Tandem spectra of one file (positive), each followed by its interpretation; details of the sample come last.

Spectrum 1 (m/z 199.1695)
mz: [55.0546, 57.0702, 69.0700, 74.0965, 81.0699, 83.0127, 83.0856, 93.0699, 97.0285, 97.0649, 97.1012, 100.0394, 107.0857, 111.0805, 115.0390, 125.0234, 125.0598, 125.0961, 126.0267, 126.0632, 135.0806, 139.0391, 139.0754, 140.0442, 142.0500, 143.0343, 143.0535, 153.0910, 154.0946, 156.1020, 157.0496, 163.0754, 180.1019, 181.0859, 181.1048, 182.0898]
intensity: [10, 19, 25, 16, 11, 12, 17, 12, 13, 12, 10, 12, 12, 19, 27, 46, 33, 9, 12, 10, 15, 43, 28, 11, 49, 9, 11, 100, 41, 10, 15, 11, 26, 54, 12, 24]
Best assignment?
Composition C12H23O2+; not identified further. This scan alone may not settle the call. Elutes at 9 s.

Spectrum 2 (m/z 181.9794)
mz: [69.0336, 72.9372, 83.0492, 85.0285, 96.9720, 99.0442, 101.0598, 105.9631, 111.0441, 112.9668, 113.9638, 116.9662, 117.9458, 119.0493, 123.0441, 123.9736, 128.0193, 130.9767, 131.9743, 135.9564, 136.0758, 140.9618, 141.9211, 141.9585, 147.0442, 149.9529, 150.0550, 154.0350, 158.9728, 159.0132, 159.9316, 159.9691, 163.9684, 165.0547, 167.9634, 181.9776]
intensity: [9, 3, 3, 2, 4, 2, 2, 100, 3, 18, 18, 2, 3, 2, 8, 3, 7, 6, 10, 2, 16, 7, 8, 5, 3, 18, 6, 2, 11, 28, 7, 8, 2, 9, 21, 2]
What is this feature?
Likely inorganic or metal-containing ion. Elutes at 19 s.

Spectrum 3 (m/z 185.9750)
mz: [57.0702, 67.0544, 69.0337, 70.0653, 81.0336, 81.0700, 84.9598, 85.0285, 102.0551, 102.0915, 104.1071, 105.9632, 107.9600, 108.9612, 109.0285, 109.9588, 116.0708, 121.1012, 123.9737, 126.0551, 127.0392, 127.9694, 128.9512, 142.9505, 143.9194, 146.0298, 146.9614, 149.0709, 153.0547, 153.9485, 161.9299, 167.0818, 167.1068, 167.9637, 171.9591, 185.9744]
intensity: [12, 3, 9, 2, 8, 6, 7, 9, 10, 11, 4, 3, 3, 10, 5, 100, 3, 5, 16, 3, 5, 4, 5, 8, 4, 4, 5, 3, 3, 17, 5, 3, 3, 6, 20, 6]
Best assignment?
Neutral losses: CH4O to 153.9485. Elutes at 19 s.

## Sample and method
Source: Alternaria
MS platform: Q Exactive
Method: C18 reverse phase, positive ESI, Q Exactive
Time: 3 weeks
Extract: ethyl acetate
Material: fungal culture extract
Study: Chemical and Genetic Fungal Diversity
Repository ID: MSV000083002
